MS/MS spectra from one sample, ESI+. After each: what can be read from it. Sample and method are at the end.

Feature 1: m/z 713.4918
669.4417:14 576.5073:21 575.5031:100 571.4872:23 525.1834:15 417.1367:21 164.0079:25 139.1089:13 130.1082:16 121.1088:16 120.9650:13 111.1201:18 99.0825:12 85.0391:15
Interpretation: Low-mass fragments fit 85.0391 C3H5N2O+. Observed at 8.1 min.

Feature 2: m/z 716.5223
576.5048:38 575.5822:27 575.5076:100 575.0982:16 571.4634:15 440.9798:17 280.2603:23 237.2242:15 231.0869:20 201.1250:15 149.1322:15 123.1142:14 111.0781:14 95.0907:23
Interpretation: Ion formula C39H75NO8P+; adduct and structure open. Some main peaks are unassigned, so the spectrum may be mixed. Observed at 7.5 min.

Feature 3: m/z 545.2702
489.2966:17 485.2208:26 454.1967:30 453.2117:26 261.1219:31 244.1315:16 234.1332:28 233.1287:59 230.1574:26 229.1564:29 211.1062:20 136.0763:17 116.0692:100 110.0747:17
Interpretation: Low-mass fragments fit 136.0763 C8H10NO+, 116.0692 C5H10NO2+. Often a marker: 136.0763 (tyrosine immonium); isomers are possible. Observed at 4.5 min.

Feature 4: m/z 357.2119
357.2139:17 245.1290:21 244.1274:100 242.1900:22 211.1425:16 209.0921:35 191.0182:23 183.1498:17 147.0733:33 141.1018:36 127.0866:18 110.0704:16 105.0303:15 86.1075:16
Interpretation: Unknown. Observed at 1.7 min.

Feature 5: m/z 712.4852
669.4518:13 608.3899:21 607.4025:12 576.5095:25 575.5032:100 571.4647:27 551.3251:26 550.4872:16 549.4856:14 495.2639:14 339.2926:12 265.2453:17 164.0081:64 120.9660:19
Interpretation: Ion formula probably C39H71NO8P+. This scan alone may not settle the call. Observed at 9.4 min.

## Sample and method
Source given for the study: Homo sapiens
Acquired on: maXis
Preparation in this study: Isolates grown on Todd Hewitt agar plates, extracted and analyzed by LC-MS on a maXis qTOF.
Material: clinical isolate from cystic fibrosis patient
Medium: Todd Hewitt agar
Project: CF Strains Todd Hewitt Agar
